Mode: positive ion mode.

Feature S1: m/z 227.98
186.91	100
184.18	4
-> Reads as inorganic or metal-containing ion. RT = 36.6 min Collision energy 35.

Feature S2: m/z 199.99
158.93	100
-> Reads as inorganic or metal-containing ion. RT = 37.8 min Collision energy 35.

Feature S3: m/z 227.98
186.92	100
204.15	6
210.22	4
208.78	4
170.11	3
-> Reads as inorganic or metal-containing ion. RT = 34.6 min Collision energy 35.

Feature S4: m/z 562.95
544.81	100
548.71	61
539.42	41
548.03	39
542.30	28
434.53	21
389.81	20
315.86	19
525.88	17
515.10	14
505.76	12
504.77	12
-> Reads as inorganic or metal-containing ion. RT = 37.7 min Collision energy 35.

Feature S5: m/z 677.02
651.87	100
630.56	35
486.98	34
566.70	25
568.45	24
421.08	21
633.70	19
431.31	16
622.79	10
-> Reads as inorganic or metal-containing ion. RT = 37.7 min Collision energy 35.

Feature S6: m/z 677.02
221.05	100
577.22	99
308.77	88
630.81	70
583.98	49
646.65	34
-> Reads as inorganic or metal-containing ion. RT = 36.4 min Collision energy 35.

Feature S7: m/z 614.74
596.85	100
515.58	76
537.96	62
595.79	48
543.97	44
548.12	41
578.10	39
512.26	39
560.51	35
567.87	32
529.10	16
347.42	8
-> Reads as inorganic or metal-containing ion. RT = 37.5 min Collision energy 35.

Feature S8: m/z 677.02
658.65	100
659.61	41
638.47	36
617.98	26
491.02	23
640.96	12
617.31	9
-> Reads as inorganic or metal-containing ion. RT = 36.2 min Collision energy 35.

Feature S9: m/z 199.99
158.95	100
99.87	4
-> Reads as inorganic or metal-containing ion. RT = 37.0 min Collision energy 35.

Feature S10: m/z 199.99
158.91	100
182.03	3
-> Reads as inorganic or metal-containing ion. RT = 35.0 min Collision energy 35.

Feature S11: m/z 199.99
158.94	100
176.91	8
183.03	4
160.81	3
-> Reads as inorganic or metal-containing ion. RT = 35.0 min Collision energy 35.

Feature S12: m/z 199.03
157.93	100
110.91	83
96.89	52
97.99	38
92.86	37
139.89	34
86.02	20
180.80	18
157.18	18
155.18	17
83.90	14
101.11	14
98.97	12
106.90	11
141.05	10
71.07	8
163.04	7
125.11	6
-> Reads as inorganic or metal-containing ion. RT = 35.4 min Collision energy 35.

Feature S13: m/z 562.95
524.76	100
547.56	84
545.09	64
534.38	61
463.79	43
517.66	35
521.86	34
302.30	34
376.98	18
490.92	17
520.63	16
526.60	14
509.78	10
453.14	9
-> Reads as inorganic or metal-containing ion. RT = 36.3 min Collision energy 35.

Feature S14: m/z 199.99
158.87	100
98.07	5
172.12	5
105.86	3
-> Reads as inorganic or metal-containing ion. The spectrum may be mixed. RT = 36.0 min Collision energy 35.

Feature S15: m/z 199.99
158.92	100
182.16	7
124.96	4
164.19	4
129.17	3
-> Reads as inorganic or metal-containing ion. RT = 34.7 min Collision energy 35.

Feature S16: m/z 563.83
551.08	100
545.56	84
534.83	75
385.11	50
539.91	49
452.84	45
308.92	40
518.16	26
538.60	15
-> Reads as inorganic or metal-containing ion. RT = 35.7 min Collision energy 35.

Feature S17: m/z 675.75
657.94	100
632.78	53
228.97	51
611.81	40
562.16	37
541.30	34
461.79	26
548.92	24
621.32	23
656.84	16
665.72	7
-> Reads as inorganic or metal-containing ion. RT = 34.6 min Collision energy 35.

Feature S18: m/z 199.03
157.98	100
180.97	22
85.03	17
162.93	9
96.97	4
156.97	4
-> Reads as inorganic or metal-containing ion. RT = 35.0 min Collision energy 35.

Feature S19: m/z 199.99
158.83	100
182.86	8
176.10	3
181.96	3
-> Reads as inorganic or metal-containing ion. RT = 35.5 min Collision energy 35.

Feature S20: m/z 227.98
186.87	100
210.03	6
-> Reads as inorganic or metal-containing ion. RT = 35.8 min Collision energy 35.

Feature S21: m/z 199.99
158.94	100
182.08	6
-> Reads as inorganic or metal-containing ion. RT = 34.6 min Collision energy 35.

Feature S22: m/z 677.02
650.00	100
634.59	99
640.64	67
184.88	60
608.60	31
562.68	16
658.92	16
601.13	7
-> Reads as inorganic or metal-containing ion. RT = 36.8 min Collision energy 35.

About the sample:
MS platform: LTQ-FT (Thermo Fisher Scientific)
Sample: a blank or control run
Dataset: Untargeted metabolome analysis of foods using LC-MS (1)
